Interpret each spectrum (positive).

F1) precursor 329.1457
Intense [> 20 %]: 180.099; 191.052; 329.143 [precursor] | Moderate [5–20 %]: 124.075 [C7H10NO+]; 130.084 [C6H12NO2+]; 132.040 [C6H7NNaO+]; 151.074 [C9H11O2+]; 166.083 [C7H13NNaO2+]; 204.061 [C9H11NNaO3+]; 327.225
Call: Tentative composition C16H22N2NaO4+. This ion alone may not settle the call. Confidence 0.81. RT 238 s.

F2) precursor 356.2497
Intense [> 20 %]: 98.095 [C6H12N+]; 183.183 [C11H23N2+]; 211.177 [C12H23N2O+] | Moderate [5–20 %]: 86.095 [C5H12N+]; 99.098; 100.111 [C6H14N+]; 127.121 [C7H15N2+]; 155.115 [C8H15N2O+]; 184.186; 243.166 [C12H23N2O3+]
Call: Tentative composition C18H34N3O4+. This scan alone may not settle the call. Confidence 0.76. RT 246 s.

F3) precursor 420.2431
Intense [> 20 %]: 180.099 [C10H14NO2+]; 303.166 [C17H23N2O3+] | Moderate [5–20 %]: 124.074 [C7H10NO+]; 181.103; 193.094 [C10H13N2O2+]; 294.152 | Faint [≤ 5 %]: 249.156 [C14H21N2O2+]; 293.144 [C15H21N2O4+]
Call: Tentative composition C22H34N3O5+. This scan alone may not settle the call. Confidence 0.61. RT 247 s.

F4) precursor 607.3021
Intense [> 20 %]: 343.160; 344.163; 607.301 [precursor] | Moderate [5–20 %]: 464.211 [C26H30N3O5+]; 465.217 [C30H29N2O3+]; 466.224 [C27H32NO6+]
Call: Ion C33H43N4O7+, likely [M+H]+ of C33H42N4O7; structure open. Likely class: Tetrapyrroles and derivatives. Confidence 0.85. RT 251 s.

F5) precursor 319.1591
Intense [> 20 %]: 134.057; 148.072; 166.083; 194.077 | Moderate [5–20 %]: 106.063 [C7H8N+]; 135.065; 149.077; 176.066 [C5H10N3O4+]; 216.098; 258.108 [C10H16N3O5+]
Call: Tentative composition C12H23N4O6+. This spectrum alone may not be enough to confirm it. Confidence 0.56. RT 258 s.
Possible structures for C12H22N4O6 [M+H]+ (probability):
  Imidazolone A, NC(CCCN=C1NC(=O)C(CC(O)C(O)CO)N1)C(=O)O, p=0.17
  NC1=NC(CC(O)C(O)CO)C(=O)N1CCCC(N)C(=O)O, p=0.05
  N=C1NC(=O)C(CC(O)C(O)CO)N1CCCC(N)C(=O)O, p=0.04
  other, p=0.74

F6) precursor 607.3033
Intense [> 20 %]: 148.073; 166.084; 291.166 | Moderate [5–20 %]: 167.087; 180.099; 273.156; 357.140; 482.221 [C26H32N3O6+] | Faint [≤ 5 %]: 292.169; 303.166
Call: Ion C33H43N4O7+, likely [M+H]+ of C33H42N4O7; structure open. This scan alone may not settle the call. Confidence 0.72. RT 297 s.

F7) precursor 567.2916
Intense [> 20 %]: 235.166; 487.336 [C28H48NaO5+]; 488.338; 567.291 [precursor] | Moderate [5–20 %]: 133.099; 175.146; 180.100; 189.161; 217.156; 317.208
Call: Tentative composition C28H48NaO8S+. This scan alone may not settle the call. Confidence 0.69. RT 300 s.

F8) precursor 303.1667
Intense [> 20 %]: 243.146 [C15H19N2O+]; 303.166 [precursor] | Moderate [5–20 %]: 124.074 [C7H10NO+]; 148.074 [C9H10NO+]; 166.084 [C9H12NO2+]; 215.115 [C13H15N2O+]; 228.123; 229.130 [C14H17N2O+]; 230.138; 244.150
Call: Ion C17H23N2O3+, likely [M+H]+ of C17H22N2O3; structure open. This scan alone may not settle the call. Confidence 0.88. RT 301 s.
Possible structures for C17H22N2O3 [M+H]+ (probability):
  CCC1=C(C)C(=O)NC1=Cc1[nH]c(C)c(CCC(=O)O)c1C, p=0.16
  CCC1=C(CC)C(=Cc2[nH]cc(CCC(=O)O)c2C)NC1=O, p=0.03
  CCC1=C(C)C(=O)NC1=Cc1cc(C)c(CCCC(=O)O)[nH]1, p=0.03
  other, p=0.78

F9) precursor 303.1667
Intense [> 20 %]: 215.115 [C13H15N2O+]; 243.146 [C15H19N2O+] | Moderate [5–20 %]: 124.074 [C7H10NO+]; 166.084 [C9H12NO2+]; 180.100 [C10H14NO2+]; 228.122; 229.131 [C14H17N2O+]; 230.139; 244.151; 303.167 [precursor]
Call: Tentatively CCC1=C(C)C(=O)NC1=Cc1[nH]c(C)c(CCC(=O)O)c1C or a related isomer (C17H22N2O3, [M+H]+). Confidence 0.52. RT 303 s.
Possible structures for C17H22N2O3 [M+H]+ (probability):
  CCC1=C(C)C(=O)NC1=Cc1[nH]c(C)c(CCC(=O)O)c1C, p=0.20
  CCC1=C(CC)C(=Cc2[nH]cc(CCC(=O)O)c2C)NC1=O, p=0.04
  CCC1=C(C)C(=O)NC1=Cc1cc(C)c(CCCC(=O)O)[nH]1, p=0.03
  other, p=0.73

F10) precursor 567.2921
Intense [> 20 %]: 487.337 [C28H48NaO5+]; 488.340 | Moderate [5–20 %]: 317.208; 489.344; 567.292 [precursor] | Faint [≤ 5 %]: 175.146
Call: Tentative composition C28H48NaO8S+. This scan alone may not settle the call. Confidence 0.66. RT 306 s.

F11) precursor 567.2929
Intense [> 20 %]: 487.337 [C28H48NaO5+]; 488.341 | Moderate [5–20 %]: 175.146; 317.209; 489.344; 567.293 [precursor] | Faint [≤ 5 %]: 189.162; 235.167
Call: Tentative composition C28H48NaO8S+. This scan alone may not settle the call. Confidence 0.67. RT 308 s.

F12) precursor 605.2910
Intense [> 20 %]: 148.074 [C9H10NO+]; 166.084 [C9H12NO2+]; 271.142 [C16H19N2O2+]; 289.152 [C16H21N2O3+]; 290.156; 301.152 | Moderate [5–20 %]: 180.100 [C10H14NO2+]; 273.121 [C15H17N2O3+]; 291.166; 468.208
Call: Ion C33H41N4O7+, likely [M+H]+ of C33H40N4O7; structure open. Confidence 0.71. RT 308 s.

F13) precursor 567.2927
Intense [> 20 %]: 173.131 [C13H17+]; 175.147 [C13H19+]; 187.146; 189.161; 215.141; 233.151; 243.136; 487.336 [C28H48NaO5+]; 565.277; 567.290 [precursor]
Call: Tentative composition C28H48NaO8S+. This scan alone may not settle the call. Confidence 0.75. RT 316 s.

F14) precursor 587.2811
Intense [> 20 %]: 299.136 [C17H19N2O3+]; 343.162; 466.230; 587.280 [precursor] | Moderate [5–20 %]: 180.100 [C10H14NO2+]; 300.139; 301.151; 344.164; 464.216; 467.237
Call: Tentative composition C33H39N4O6+. Likely class: Tetrapyrroles and derivatives. Confidence 0.53. RT 317 s.
Possible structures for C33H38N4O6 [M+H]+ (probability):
  C=CC1=C(C)C(Cc2[nH]c(C=c3[nH]c(=CC4=NC(=O)C(C)C4=CC)c(C)c3CCC(=O)O)c(CCC(=O)O)c2C)NC1=O, p=0.30
  other, p=0.70

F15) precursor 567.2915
Intense [> 20 %]: 173.130; 187.146; 215.141; 233.151; 485.322 [C28H46NaO5+]; 565.277; 567.289 [precursor] | Moderate [5–20 %]: 175.146; 189.162; 487.338 [C28H48NaO5+]
Call: Tentative composition C28H48NaO8S+. This scan alone may not settle the call. Confidence 0.70. RT 318 s.

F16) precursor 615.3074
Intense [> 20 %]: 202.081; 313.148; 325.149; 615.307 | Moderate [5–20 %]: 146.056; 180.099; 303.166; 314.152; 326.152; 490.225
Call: Tentatively Urobilinogen, CCC1=C(C)C(Cc2[nH]c(Cc3[nH]c(CC4NC(=O)C(C)=C4CC)c(C)c3CCC(=O)O)c(CCC(=O)O)c2C)NC1=O (C33H44N4O6, [M+Na]+). Confidence 0.56. RT 321 s.
Possible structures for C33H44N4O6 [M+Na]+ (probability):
  Urobilinogen, CCC1=C(C)C(Cc2[nH]c(Cc3[nH]c(CC4NC(=O)C(C)=C4CC)c(C)c3CCC(=O)O)c(CCC(=O)O)c2C)NC1=O, p=0.56
  CCC1=C(C)C(Cc2[nH]c(Cc3[nH]c(CC4NC(=O)C(CC)=C4C)c(C)c3CCC(=O)O)c(CCC(=O)O)c2C)NC1=O, p=0.16
  other, p=0.28

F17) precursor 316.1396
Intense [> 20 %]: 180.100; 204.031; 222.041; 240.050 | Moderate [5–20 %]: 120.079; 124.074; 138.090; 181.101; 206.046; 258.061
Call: Reads as calcium adduct ion (CaC13H26NO5+). Confidence 0.51. RT 325 s.

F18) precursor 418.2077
Intense [> 20 %]: 130.064 [C9H8N+]; 229.131 [C14H17N2O+]; 289.151 [C16H21N2O3+]; 301.151 [C17H21N2O3+] | Moderate [5–20 %]: 131.067; 273.156 [C16H21N2O2+]; 290.155; 302.155 | Faint [≤ 5 %]: 152.069 [C8H10NO2+]; 230.134
Call: Ion C25H28N3O3+, likely [M+H]+ of C25H27N3O3; structure open. Confidence 0.89. RT 329 s.

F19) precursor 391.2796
Intense [> 20 %]: 147.115 [C11H15+]; 161.130 [C12H17+]; 199.146 [C15H19+]; 201.161 [C15H21+]; 215.177 [C16H23+]; 309.254 [C23H33+]; 327.264 [C23H35O+]; 337.248 [C24H33O+]; 355.259 [C24H35O2+]; 373.269 [C24H37O3+]
Call: Tentative composition C24H39O4+. This scan alone may not settle the call. Confidence 0.52. RT 331 s.
Possible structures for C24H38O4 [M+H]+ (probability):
  Apocholic acid, CC(CCC(=O)O)C1CCC2=C3CCC4CC(O)CCC4(C)C3CC(O)C21C, p=0.18
  CC(CCC(=O)O)C1CCC2C3CCC4CCCCC4(C)C3C(=O)C(O)C12C, p=0.04
  3beta-Hydroxy-11-oxo-5beta-cholan-24-oic Acid, CC(CCC(=O)O)C1CCC2C3CCC4CC(O)CCC4(C)C3C(=O)CC12C, p=0.03
  other, p=0.75

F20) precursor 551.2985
Intense [> 20 %]: 551.299 [precursor] | Moderate [5–20 %]: 175.146 [C13H19+]; 189.162 [C14H21+]; 217.157 [C15H21O+]; 235.167 [C15H23O2+]; 263.162 [C16H23O3+]; 317.209; 407.327; 453.332 [C30H45O3+]; 471.343 [C30H47O4+]
Call: Ion C30H47O7S+, likely [M+H]+ of C30H46O7S; structure open. This scan alone may not settle the call. Confidence 0.81. RT 337 s.
Possible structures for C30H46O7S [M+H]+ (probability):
  CC1(C(=O)O)CCC2(C)CCC3(C)C(=CC(=O)C4C5(C)CCC(OS(=O)(=O)O)C(C)(C)C5CCC43C)C2C1 (in silico), p=0.16
  other, p=0.84

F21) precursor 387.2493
Intense [> 20 %]: 145.099 [C11H13+]; 147.116 [C11H15+]; 159.115 [C12H15+]; 197.130 [C15H17+]; 199.146 [C15H19+]; 239.178 [C18H23+]; 253.194 [C19H25+]; 305.224 [C23H29+]; 323.233 [C23H31O+]; 351.226 [C24H31O2+]
Call: Tentative composition C24H35O4+. This scan alone may not settle the call. Confidence 0.81. RT 338 s.

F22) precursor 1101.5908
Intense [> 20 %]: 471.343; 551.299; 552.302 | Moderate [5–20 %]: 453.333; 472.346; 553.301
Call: Tentative composition C60H93O14S2+. Much of the strong signal is not assigned to this ion. RT 339 s.

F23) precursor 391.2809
Intense [> 20 %]: 145.100 [C11H13+]; 149.131 [C11H17+]; 199.146 [C15H19+]; 215.178 [C16H23+]; 309.255 [C23H33+]; 310.259; 337.250 [C24H33O+]; 355.261 [C24H35O2+] | Moderate [5–20 %]: 201.162 [C15H21+]; 213.162 [C16H21+]
Call: Ion C24H39O4+, likely [M+H]+ of C24H38O4; structure open. Likely class: Steroids and steroid derivatives. This scan alone may not settle the call. Confidence 0.85. RT 340 s.
Possible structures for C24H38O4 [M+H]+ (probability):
  Apocholic acid, CC(CCC(=O)O)C1CCC2=C3CCC4CC(O)CCC4(C)C3CC(O)C21C, p=0.30
  CC(CCC(=O)O)C1CCC2C3CCC4CCCCC4(C)C3C(=O)C(O)C12C, p=0.07
  3beta-Hydroxy-11-oxo-5beta-cholan-24-oic Acid, CC(CCC(=O)O)C1CCC2C3CCC4CC(O)CCC4(C)C3C(=O)CC12C, p=0.05
  3a,7k-chenodeoxy-cholic-acid, CC(CCC(=O)O)C1CCC2C3C(=O)CC4CC(O)CCC4(C)C3CCC12C, p=0.04
  other, p=0.54

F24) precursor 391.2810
Intense [> 20 %]: 145.100 [C11H13+]; 149.131 [C11H17+]; 199.147 [C15H19+]; 215.178 [C16H23+]; 309.255 [C23H33+]; 310.259; 337.250 [C24H33O+]; 355.260 [C24H35O2+] | Moderate [5–20 %]: 147.115 [C11H15+]; 201.162 [C15H21+]
Call: Ion C24H39O4+, likely [M+H]+ of C24H38O4; structure open. This scan alone may not settle the call. Confidence 0.83. RT 342 s.
Possible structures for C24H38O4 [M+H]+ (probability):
  Apocholic acid, CC(CCC(=O)O)C1CCC2=C3CCC4CC(O)CCC4(C)C3CC(O)C21C, p=0.30
  CC(CCC(=O)O)C1CCC2C3CCC4CCCCC4(C)C3C(=O)C(O)C12C, p=0.06
  3beta-Hydroxy-11-oxo-5beta-cholan-24-oic Acid, CC(CCC(=O)O)C1CCC2C3CCC4CC(O)CCC4(C)C3C(=O)CC12C, p=0.05
  3a,7k-chenodeoxy-cholic-acid, CC(CCC(=O)O)C1CCC2C3C(=O)CC4CC(O)CCC4(C)C3CCC12C, p=0.03
  other, p=0.56

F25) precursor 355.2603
Intense [> 20 %]: 131.084 [C10H11+]; 145.100 [C11H13+]; 147.115 [C11H15+]; 149.131 [C11H17+]; 159.115 [C12H15+]; 199.146 [C15H19+]; 213.162 [C16H21+]; 309.254 [C23H33+]; 310.260; 355.260 [precursor]
Call: Tentatively 12-Ketolithocholic acid, CC(CCC(=O)O)C1CCC2C3CCC4CC(O)CCC4(C)C3CC(=O)C12C or a related isomer (C24H38O4, [M+H-2H2O]+). Confidence 0.66. RT 343 s.
Possible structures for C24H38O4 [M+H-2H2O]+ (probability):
  12-Ketolithocholic acid, CC(CCC(=O)O)C1CCC2C3CCC4CC(O)CCC4(C)C3CC(=O)C12C, p=0.35
  other, p=0.65

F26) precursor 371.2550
Intense [> 20 %]: 145.100 [C11H13+]; 147.115 [C11H15+]; 159.116 [C12H15+]; 199.146 [C15H19+]; 213.162 [C16H21+]; 307.240 [C23H31+]; 325.250 [C23H33O+] | Moderate [5–20 %]: 161.131 [C12H17+]; 197.131 [C15H17+]; 211.147 [C16H19+]
Call: Tentative composition C24H35O3+. This scan alone may not settle the call. Confidence 0.71. RT 344 s.
Possible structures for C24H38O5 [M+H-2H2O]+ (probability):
  3-Dehydrocholic acid, CC(CCC(=O)O)C1CCC2C3C(O)CC4CC(=O)CCC4(C)C3CC(O)C12C, p=0.18
  other, p=0.82

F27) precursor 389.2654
Intense [> 20 %]: 145.100 [C11H13+]; 147.115 [C11H15+]; 159.115 [C12H15+]; 161.131 [C12H17+]; 199.146 [C15H19+]; 213.162 [C16H21+]; 307.240 [C23H31+]; 309.255 [C23H33+]; 325.250 [C23H33O+]; 353.244 [C24H33O2+]
Call: Tentatively 3,12-Diketocholanic acid, CC(CCC(=O)O)C1CCC2C3CCC4CC(=O)CCC4(C)C3CC(=O)C12C (C24H36O4, [M+H]+). Likely class: Steroids and steroid derivatives. This scan alone may not settle the call. Confidence 0.53. RT 345 s.
Possible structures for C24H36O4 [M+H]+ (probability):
  3,12-Diketocholanic acid, CC(CCC(=O)O)C1CCC2C3CCC4CC(=O)CCC4(C)C3CC(=O)C12C, p=0.53
  7,12-Dioxo-5beta-cholan-24-oic acid, CC(CCC(=O)O)C1CCC2C3C(=O)CC4CCCCC4(C)C3CC(=O)C12C, p=0.03
  other, p=0.44

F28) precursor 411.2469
Intense [> 20 %]: 119.085 [C9H11+]; 411.247 [precursor] | Moderate [5–20 %]: 107.083; 123.078; 135.080 [C9H11O+] | Faint [≤ 5 %]: 91.053; 123.042; 124.078; 175.110 [C12H15O+]; 209.076 [C9H14NaO4+]
Call: Tentative composition C24H36NaO4+. This ion alone may not settle the call. Confidence 0.63. RT 346 s.

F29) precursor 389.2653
Intense [> 20 %]: 145.100 [C11H13+]; 147.115 [C11H15+]; 159.115 [C12H15+]; 199.146 [C15H19+]; 213.163 [C16H21+]; 309.254 [C23H33+]; 325.250 [C23H33O+]; 335.234 [C24H31O+]; 353.245 [C24H33O2+]; 355.260
Call: Tentatively 3,12-Diketocholanic acid, CC(CCC(=O)O)C1CCC2C3CCC4CC(=O)CCC4(C)C3CC(=O)C12C (C24H36O4, [M+H]+). This scan alone may not settle the call. Confidence 0.54. RT 347 s.
Possible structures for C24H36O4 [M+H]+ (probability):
  3,12-Diketocholanic acid, CC(CCC(=O)O)C1CCC2C3CCC4CC(=O)CCC4(C)C3CC(=O)C12C, p=0.54
  7,12-Dioxo-5beta-cholan-24-oic acid, CC(CCC(=O)O)C1CCC2C3C(=O)CC4CCCCC4(C)C3CC(=O)C12C, p=0.03
  other, p=0.43

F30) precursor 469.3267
Intense [> 20 %]: 439.316 [C29H43O3+]; 451.316 [C30H43O3+]; 452.318; 469.326 [precursor] | Moderate [5–20 %]: 175.146 [C13H19+]; 189.162 [C14H21+]; 233.151 [C15H21O2+]; 235.168 [C15H23O2+]; 405.311 [C29H41O+]; 433.306 [C30H41O2+]
Call: Tentatively 3-oxoglycyrrhetinic acid, CC1(C(=O)O)CCC2(C)CCC3(C)C(=CC(=O)C4C5(C)CCC(=O)C(C)(C)C5CCC43C)C2C1 or a related isomer (C30H44O4, [M+H]+). Confidence 0.64. RT 352 s.
Possible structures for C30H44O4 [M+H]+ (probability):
  3-oxoglycyrrhetinic acid, CC1(C(=O)O)CCC2(C)CCC3(C)C(=CC(=O)C4C5(C)CCC(=O)C(C)(C)C5CCC43C)C2C1, p=0.16
  other, p=0.84

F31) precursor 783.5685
Intense [> 20 %]: 357.275 [C24H37O2+]; 358.279 | Moderate [5–20 %]: 339.265 [C24H35O+]; 355.260 [C24H35O2+]; 373.270 [C24H37O3+]
Call: Tentatively CC(CCC(=O)O)C1CCC2C3C(O)CC4CC(OC(=O)CCC(C)C5CCC6C7C(O)CC8CC(O)CCC8(C)C7CC(O)C56C)CCC4(C)C3CCC12C or a related isomer (C48H78O8, [M+H]+). Confidence 0.52. RT 360 s.
Possible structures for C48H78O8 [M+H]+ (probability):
  CC(CCC(=O)O)C1CCC2C3C(O)CC4CC(OC(=O)CCC(C)C5CCC6C7C(O)CC8CC(O)CCC8(C)C7CC(O)C56C)CCC4(C)C3CCC12C, p=0.21
  CC(CCC(=O)OC1CCC2(C)C(C1)CC(O)C1C2CC(O)C2(C)C(C(C)CCC(=O)O)CCC12)C1CCC2C3CCC4CC(O)CCC4(C)C3CC(O)C12C, p=0.10
  CC(CCC(=O)OC1CCC2(C)C(C1)CC(O)C1C2CC(O)C2(C)C(C(C)CCC(=O)O)CCC12)C1CCC2C3C(O)CC4CC(O)CCC4(C)C3CCC12C, p=0.07
  other, p=0.62

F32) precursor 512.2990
Intense [> 20 %]: 126.020 [C2H8NO3S+]; 151.073 [C9H11O2+] | Moderate [5–20 %]: 123.039; 123.080; 152.077; 175.108 [C12H15O+]; 191.104 [C12H15O2+]; 205.120 [C13H17O2+] | Faint [≤ 5 %]: 135.080 [C9H11O+]; 209.076
Call: Ion C27H46NO6S+, likely [M+H]+ of C27H45NO6S; structure open. Confidence 0.88. RT 366 s.
Possible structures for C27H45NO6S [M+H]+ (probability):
  Cc1c(O)cc2c(c1C)OC(C)(CCCC(C)CCCC(C)CCC(=O)NCCS(=O)(=O)O)CC2 (in silico), p=0.16
  other, p=0.84

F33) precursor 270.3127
Intense [> 20 %]: 186.219 [C12H28N+]; 270.313 [precursor] | Faint [≤ 5 %]: 102.127 [C6H16N+]; 109.063; 109.098; 121.100; 123.078; 153.088; 184.204 [C12H26N+]; 187.222
Call: Tentative composition C18H40N+. This scan alone may not settle the call. Confidence 0.73. RT 368 s.

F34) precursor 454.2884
Intense [> 20 %]: 95.085 [C7H11+]; 98.984 [H4O4P+]; 109.100 [C8H13+]; 123.040; 123.080; 155.008 [C3H8O5P+]; 267.117; 313.271 [C19H37O3+]; 314.275 | Moderate [5–20 %]: 135.116 [C10H15+]
Call: A weak lead: LPE 16:0, C21H44NO7P, [M+H]+. This scan alone may not settle the call. Confidence 0.57. RT 381 s.

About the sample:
Organism or sample type: Homo sapiens
Acquired on: maXis
Preparation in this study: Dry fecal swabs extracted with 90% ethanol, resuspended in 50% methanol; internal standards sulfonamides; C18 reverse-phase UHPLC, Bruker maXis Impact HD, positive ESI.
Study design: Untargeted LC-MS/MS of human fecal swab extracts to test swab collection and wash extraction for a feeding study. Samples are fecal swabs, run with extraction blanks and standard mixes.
Sample: method: C18 RP-UHPLC, positive ESI, Bruker maXis Impact HD; material: feces (swab extract); extract: 90% ethanol, resuspended in 50% methanol
Title: feeding study
